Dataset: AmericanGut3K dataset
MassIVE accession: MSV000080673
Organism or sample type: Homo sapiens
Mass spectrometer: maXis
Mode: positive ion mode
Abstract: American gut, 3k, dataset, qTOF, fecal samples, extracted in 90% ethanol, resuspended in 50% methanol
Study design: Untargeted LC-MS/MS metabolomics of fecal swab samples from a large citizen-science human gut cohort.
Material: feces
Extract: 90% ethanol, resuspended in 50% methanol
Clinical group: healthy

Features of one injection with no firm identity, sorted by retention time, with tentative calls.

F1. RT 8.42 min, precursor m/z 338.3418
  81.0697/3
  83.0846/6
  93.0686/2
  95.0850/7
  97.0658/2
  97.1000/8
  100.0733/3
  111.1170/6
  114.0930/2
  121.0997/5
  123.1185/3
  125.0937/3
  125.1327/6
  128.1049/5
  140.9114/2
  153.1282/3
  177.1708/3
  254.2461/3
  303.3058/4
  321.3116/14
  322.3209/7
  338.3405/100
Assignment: The ion is C22H44NO+. This scan alone may not settle the call.

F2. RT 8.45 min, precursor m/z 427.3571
  81.0708/6 = C6H9+
  99.1155/7
  109.1011/100 = C8H13+
  110.1010/5
  111.0126/6
  117.0908/9 = C6H13O2+
  121.1019/6 = C9H13+
  127.1112/37 = C8H15O+
  133.0973/7
  135.1200/11
  137.1300/6
  171.0162/6
  189.0771/6
  190.1682/9
  230.9762/8
  325.3075/8 = C21H41O2+
  393.3700/21
  411.3891/6
  412.3897/7
  423.1376/6
  425.3298/9
  427.3545/80 = C29H47O2+ (precursor)
Assignment: Tentative composition C29H47O2+. Confidence 0.83.
Chance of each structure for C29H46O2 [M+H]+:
  0.14 CCC1(C)CCC(C)(C2CCC3(C)C2=CCC2=C3CCC3C2(C)CCC(O)C3(C)C)O1
  0.09 CC(C)C(=O)CCC(C)C1CCC2C3CC=C4C(C)(C)C(=O)CCC4(C)C3CCC12C
  0.04 CC(C)CC(=O)CC(C)C1CCC2C3CC=C4C(C)(C)C(=O)CCC4(C)C3CCC12C
  0.73 something else

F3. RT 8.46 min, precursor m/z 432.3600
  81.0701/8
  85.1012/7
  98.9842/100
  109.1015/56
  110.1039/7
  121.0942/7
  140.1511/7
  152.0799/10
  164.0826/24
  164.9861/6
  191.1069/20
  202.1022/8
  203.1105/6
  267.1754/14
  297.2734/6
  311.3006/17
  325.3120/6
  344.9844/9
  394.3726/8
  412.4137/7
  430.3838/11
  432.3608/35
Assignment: Small ions: 109.1015 C8H13+, 85.1012 C6H13+, 81.0701 C6H9+. No formula scored well. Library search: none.

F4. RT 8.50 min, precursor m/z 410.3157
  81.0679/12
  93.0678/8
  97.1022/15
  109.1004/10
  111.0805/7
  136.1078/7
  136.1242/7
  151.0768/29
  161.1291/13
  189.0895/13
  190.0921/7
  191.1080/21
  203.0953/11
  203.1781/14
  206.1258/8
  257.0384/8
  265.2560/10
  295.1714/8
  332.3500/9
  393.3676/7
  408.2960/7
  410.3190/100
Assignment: Small ions: 111.0805 C7H11O+, 109.1004 C8H13+. No formula scored well. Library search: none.

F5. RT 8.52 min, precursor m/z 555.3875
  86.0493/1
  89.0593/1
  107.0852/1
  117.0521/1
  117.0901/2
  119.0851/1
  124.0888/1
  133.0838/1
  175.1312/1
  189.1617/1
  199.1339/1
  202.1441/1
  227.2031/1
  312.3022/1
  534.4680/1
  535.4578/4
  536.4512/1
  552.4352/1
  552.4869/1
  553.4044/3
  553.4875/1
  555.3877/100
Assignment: The ion is C29H56NaO8+. Another ion of the same compound would help confirm this.

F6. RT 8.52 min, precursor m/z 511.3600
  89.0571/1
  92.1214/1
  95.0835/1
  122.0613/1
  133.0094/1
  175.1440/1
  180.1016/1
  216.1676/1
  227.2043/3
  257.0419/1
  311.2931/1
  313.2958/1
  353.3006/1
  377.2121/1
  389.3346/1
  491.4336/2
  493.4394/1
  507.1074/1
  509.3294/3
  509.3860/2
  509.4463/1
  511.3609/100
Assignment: Tentative composition C27H52NaO7+. Another ion of the same compound would help confirm this.

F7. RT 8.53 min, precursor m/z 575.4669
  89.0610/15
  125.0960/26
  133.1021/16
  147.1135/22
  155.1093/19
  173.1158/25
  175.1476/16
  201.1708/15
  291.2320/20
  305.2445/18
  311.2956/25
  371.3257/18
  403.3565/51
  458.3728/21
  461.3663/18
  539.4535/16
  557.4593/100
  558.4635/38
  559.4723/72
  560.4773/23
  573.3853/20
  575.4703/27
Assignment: Tentative composition C36H63O5+. This scan alone may not settle the call.

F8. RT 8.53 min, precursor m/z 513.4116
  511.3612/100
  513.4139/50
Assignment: Tentative composition C28H58NaO6+. Another ion of the same compound would help confirm this. Some main peaks are unassigned, so the spectrum may be mixed.

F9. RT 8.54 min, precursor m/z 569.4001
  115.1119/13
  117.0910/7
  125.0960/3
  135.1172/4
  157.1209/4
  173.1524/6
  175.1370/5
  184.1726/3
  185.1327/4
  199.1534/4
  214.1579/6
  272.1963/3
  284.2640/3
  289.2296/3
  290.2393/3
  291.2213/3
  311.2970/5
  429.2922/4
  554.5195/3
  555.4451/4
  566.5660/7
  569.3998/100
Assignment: Tentative composition C30H58NaO8+. This scan alone may not settle the call.

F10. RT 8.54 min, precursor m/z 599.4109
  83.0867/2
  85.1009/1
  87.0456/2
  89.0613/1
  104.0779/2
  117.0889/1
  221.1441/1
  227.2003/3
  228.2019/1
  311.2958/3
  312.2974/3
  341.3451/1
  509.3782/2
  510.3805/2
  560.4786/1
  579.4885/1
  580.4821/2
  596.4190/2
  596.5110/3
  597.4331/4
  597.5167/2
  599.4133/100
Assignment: Tentative composition C33H59O9+. This scan alone may not settle the call.

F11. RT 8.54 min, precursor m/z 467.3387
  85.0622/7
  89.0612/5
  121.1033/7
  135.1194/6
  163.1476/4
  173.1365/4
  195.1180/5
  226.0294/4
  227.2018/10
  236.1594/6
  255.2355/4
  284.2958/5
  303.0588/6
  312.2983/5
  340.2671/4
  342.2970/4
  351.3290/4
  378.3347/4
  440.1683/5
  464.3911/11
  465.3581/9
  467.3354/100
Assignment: Tentative composition C27H47O6+. This scan alone may not settle the call.

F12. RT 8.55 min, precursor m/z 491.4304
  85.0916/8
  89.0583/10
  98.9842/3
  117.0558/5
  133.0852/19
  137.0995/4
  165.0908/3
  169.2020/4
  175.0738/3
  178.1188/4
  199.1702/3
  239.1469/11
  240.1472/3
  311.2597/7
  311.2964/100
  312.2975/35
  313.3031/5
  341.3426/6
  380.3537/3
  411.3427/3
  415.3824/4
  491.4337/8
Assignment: The ion is C28H59O6+. This scan alone may not settle the call. Some main peaks are unassigned, so the spectrum may be mixed.

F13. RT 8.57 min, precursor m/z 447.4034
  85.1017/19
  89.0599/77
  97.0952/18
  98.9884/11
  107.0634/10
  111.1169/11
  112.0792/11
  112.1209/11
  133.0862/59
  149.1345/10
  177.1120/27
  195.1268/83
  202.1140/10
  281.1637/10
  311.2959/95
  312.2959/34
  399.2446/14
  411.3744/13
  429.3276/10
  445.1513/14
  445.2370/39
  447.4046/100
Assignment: Tentative composition C26H55O5+. This scan alone may not settle the call. Some main peaks are unassigned, so the spectrum may be mixed.

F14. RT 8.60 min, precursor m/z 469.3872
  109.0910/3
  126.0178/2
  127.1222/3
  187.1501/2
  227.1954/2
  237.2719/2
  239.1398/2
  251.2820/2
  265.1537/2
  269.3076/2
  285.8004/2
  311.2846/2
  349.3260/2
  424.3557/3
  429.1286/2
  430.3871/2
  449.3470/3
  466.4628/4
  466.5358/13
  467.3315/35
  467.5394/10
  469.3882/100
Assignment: Tentative composition C26H54NaO5+. Another ion of the same compound would help confirm this.

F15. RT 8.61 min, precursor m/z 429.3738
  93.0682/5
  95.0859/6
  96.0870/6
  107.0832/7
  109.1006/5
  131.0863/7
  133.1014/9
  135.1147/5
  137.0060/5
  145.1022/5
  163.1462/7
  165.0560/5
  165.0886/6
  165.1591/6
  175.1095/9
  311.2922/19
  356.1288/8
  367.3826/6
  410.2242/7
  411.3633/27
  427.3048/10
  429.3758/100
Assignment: Neutral losses: H2O to 411.3633. Small ions: 133.1014 C10H13+, 109.1006 C8H13+, 95.0859 C7H11+. No formula scored well. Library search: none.

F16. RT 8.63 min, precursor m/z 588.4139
  87.0458/3
  95.0841/7
  109.1003/4 = C8H13+
  131.0704/3
  133.0839/7
  165.0894/5
  175.1323/5 = C9H19O3+
  178.1151/3
  183.1705/3
  199.1720/6
  227.1997/100 = C14H27O2+
  228.2020/16
  255.2305/9 = C16H31O2+
  310.3130/7
  311.2943/25 = C20H39O2+
  312.2990/3
  466.4043/3
  558.0237/7
  585.4351/38
  585.9091/3
  586.0358/7
  586.4400/20
Assignment: Tentative composition C31H58NO9+. This scan alone may not settle the call. Confidence 0.51.

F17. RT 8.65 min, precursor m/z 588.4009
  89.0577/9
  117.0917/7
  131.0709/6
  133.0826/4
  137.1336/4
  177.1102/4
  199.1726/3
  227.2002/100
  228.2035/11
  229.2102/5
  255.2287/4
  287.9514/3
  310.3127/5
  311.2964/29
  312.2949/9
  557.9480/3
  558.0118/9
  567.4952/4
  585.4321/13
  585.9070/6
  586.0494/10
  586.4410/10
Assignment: Small ions: 131.0709 C6H11O3+, 117.0917 C6H13O2+. No formula scored well. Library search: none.

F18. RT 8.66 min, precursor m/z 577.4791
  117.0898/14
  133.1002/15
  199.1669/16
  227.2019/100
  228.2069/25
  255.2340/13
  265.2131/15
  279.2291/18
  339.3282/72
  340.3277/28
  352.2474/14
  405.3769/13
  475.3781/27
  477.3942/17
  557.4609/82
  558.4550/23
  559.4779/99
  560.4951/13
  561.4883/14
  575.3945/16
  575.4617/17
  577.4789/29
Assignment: Tentative composition C36H65O5+. This scan alone may not settle the call.

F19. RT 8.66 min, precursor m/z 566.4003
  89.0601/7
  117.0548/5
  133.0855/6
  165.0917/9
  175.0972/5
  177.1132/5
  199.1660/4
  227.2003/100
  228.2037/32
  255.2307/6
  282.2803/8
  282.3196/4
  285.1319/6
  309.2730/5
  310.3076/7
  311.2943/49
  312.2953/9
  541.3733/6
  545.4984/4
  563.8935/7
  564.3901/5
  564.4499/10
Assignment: Small ions: 165.0917 C10H13O2+, 117.0548 C5H9O3+, 89.0601 C4H9O2+. No formula scored well. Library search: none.

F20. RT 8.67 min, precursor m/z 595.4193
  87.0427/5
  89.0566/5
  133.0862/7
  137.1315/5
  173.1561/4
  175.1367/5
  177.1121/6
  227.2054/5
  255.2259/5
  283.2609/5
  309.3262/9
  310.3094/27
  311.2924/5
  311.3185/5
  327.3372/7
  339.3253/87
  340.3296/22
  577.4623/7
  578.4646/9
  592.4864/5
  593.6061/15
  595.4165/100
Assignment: Small ions: 137.1315 C10H17+, 133.0862 C6H13O3+. No formula scored well. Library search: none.

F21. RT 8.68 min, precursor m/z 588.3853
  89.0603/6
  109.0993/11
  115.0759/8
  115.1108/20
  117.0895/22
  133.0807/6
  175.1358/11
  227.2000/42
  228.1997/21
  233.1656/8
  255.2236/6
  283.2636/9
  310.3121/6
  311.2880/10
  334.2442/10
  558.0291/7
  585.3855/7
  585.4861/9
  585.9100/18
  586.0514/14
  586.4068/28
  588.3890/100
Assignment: Small ions: 115.0759 C6H11O2+, 89.0603 C4H9O2+. Commonly read as 89.0603 (polyethylene glycol unit), though other structures fit. No formula scored well. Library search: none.

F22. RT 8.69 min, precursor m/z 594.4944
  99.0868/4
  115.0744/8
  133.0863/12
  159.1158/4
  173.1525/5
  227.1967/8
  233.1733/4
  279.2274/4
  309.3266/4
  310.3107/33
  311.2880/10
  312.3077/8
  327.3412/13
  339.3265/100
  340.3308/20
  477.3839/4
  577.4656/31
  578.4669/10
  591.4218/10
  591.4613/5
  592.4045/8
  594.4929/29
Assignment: Tentative composition C32H68NO8+. Another ion of the same compound would help confirm this.
